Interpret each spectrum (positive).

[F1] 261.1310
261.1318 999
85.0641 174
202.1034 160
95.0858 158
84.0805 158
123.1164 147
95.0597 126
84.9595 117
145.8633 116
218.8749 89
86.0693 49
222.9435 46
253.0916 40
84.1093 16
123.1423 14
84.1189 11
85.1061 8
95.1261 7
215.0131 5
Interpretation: Low-mass fragments fit 123.1164 C9H15+, 95.0858 C7H11+, 95.0597 C5H7N2+, 84.0805 C5H10N+. Eluted at 11.7 min.

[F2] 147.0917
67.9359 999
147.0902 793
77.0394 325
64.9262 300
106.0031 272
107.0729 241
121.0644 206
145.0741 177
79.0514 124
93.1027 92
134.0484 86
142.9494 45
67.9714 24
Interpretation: Ion formula probably C9H11N2+. Much of the strong signal is not assigned to this ion. Eluted at 11.7 min.

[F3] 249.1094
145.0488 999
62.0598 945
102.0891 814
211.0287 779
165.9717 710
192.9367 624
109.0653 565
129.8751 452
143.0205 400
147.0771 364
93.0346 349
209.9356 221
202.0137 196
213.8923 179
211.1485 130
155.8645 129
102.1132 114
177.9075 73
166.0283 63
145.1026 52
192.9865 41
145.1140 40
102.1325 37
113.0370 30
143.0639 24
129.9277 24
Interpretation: Ion formula probably C12H18NaO4+. Much of the strong signal is not assigned to this ion. Eluted at 11.7 min.

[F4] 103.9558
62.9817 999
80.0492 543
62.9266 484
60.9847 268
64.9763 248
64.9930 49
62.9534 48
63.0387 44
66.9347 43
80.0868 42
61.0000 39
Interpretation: Reads as inorganic or metal-containing ion. Estimated probability 0.80. Eluted at 11.7 min.

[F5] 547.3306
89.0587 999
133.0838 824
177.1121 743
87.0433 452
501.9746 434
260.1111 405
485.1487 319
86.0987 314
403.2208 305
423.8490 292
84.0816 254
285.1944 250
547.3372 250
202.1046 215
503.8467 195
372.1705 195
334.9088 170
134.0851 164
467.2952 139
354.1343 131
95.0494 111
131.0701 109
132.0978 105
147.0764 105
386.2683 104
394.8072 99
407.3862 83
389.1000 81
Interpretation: Low-mass fragments fit 147.0764 C5H11N2O3+, 95.0494 C6H7O+, 89.0587 C4H9O2+, 87.0433 C4H7O2+, 84.0816 C5H10N+. Eluted at 11.7 min.

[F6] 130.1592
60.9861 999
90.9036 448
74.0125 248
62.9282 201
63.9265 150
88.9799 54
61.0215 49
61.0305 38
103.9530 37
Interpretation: Ion formula probably C8H20N+. This scan alone may not settle the call. Much of the strong signal is not assigned to this ion. Eluted at 11.7 min.

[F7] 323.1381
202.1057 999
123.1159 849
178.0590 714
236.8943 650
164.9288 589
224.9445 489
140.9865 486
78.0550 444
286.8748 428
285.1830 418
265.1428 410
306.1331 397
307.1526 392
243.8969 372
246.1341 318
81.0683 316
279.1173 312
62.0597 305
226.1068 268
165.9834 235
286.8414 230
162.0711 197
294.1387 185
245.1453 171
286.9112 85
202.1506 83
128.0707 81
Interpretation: Low-mass fragments fit 128.0707 C6H10NO2+, 123.1159 C9H15+, 78.0550 C2H8NO2+, 62.0597 C2H8NO+. Eluted at 11.7 min.

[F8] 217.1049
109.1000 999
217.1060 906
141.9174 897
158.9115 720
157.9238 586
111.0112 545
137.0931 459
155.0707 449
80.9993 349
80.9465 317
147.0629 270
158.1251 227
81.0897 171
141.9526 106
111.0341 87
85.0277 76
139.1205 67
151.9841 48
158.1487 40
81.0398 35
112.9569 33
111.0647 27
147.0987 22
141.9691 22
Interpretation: Low-mass fragments fit 85.0277 C4H5O2+. Eluted at 11.8 min.

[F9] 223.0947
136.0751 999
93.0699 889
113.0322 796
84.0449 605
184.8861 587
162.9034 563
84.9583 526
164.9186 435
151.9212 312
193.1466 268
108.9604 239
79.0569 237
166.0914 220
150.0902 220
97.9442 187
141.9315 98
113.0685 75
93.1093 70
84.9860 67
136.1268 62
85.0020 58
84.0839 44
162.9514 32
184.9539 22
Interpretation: Low-mass fragments fit 93.0699 C7H9+, 84.0449 C4H6NO+. Eluted at 11.8 min.

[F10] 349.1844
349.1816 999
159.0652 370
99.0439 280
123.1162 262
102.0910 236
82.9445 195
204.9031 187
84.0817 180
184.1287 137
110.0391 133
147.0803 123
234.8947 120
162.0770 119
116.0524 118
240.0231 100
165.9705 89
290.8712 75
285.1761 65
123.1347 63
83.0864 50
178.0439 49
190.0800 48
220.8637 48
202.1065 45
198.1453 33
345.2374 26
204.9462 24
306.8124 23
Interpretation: Low-mass fragments fit 123.1162 C9H15+, 83.0864 C6H11+. Eluted at 11.8 min.

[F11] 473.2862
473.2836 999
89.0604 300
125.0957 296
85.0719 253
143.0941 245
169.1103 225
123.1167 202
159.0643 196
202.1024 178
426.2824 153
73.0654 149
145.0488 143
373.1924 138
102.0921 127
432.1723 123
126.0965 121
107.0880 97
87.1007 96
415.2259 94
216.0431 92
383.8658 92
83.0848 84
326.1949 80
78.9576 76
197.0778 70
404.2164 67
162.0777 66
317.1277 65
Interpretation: Low-mass fragments fit 123.1167 C9H15+, 102.0921 C5H12NO+, 89.0604 C4H9O2+, 83.0848 C6H11+, 73.0654 C4H9O+. Eluted at 11.8 min.

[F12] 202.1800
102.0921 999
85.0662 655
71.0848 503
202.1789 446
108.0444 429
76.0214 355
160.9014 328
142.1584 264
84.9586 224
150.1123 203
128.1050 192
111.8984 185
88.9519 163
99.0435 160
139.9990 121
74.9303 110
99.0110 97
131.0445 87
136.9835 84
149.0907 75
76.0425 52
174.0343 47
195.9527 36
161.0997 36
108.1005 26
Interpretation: C11H24NO2+; most likely C11H23NO2 as [M+H]+. No structure assigned. Eluted at 11.8 min.

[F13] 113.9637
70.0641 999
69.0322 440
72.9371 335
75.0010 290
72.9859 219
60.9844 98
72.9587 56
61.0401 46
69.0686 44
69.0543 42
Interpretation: Reads as inorganic or metal-containing ion. This scan alone may not settle the call. Estimated probability 0.75. Eluted at 11.8 min.

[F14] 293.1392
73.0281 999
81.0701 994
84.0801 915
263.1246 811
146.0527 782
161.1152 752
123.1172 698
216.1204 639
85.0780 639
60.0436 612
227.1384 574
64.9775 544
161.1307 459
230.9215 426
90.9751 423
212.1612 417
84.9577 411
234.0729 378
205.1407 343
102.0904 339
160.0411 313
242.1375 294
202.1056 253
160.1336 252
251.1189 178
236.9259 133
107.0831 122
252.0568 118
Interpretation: Low-mass fragments fit 160.1336 C8H18NO2+, 123.1172 C9H15+, 84.0801 C5H10N+, 81.0701 C6H9+, 73.0281 C3H5O2+, 60.0436 C2H6NO+. Eluted at 11.8 min.

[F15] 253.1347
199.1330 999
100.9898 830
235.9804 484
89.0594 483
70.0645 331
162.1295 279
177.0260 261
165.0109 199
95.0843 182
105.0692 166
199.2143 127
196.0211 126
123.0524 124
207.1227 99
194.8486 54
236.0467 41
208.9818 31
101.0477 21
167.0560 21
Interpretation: Low-mass fragments fit 105.0692 C8H9+, 70.0645 C4H8N+. Eluted at 11.8 min.

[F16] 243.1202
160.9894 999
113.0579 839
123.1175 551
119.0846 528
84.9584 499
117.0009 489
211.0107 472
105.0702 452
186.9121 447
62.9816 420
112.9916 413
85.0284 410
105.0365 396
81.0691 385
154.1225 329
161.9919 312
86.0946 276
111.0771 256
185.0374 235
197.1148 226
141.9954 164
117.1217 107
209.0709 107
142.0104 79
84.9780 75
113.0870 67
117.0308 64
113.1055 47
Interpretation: Losses from the precursor: CH2O2 to 197.1148, C5H8O4 to 111.0771. Low-mass fragments fit 119.0846 C9H11+, 105.0702 C8H9+, 81.0691 C6H9+. Eluted at 11.9 min.

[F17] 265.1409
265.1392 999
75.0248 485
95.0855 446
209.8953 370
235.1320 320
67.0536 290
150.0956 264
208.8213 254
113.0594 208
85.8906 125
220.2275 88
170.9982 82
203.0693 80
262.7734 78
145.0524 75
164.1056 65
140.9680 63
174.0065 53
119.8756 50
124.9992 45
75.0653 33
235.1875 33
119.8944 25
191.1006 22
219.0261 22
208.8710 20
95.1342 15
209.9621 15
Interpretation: Low-mass fragments fit 95.0855 C7H11+, 67.0536 C5H7+. Eluted at 11.9 min.

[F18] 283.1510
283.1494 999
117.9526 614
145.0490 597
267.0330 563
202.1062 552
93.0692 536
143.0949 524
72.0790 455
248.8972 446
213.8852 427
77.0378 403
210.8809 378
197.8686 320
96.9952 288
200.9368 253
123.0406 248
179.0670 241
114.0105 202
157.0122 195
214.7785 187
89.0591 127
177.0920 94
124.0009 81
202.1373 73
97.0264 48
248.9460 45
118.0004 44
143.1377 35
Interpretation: Low-mass fragments fit 93.0692 C7H9+, 89.0591 C4H9O2+, 77.0378 C6H5+. Eluted at 11.9 min.

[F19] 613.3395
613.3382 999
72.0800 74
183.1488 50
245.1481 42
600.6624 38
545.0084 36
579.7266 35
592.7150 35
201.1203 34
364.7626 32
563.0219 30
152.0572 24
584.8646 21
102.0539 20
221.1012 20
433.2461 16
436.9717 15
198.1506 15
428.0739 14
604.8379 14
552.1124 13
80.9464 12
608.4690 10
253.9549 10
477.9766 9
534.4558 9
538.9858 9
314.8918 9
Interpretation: The ion is C26H54NaO14+. Another ion of the same compound would help confirm this. Eluted at 11.9 min.

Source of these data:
Source: Homo sapiens
MS platform: 6540 Q-TOF LC/MS
Time: 16 h
Treatment: IL-12/IL-18 cytokines
Material: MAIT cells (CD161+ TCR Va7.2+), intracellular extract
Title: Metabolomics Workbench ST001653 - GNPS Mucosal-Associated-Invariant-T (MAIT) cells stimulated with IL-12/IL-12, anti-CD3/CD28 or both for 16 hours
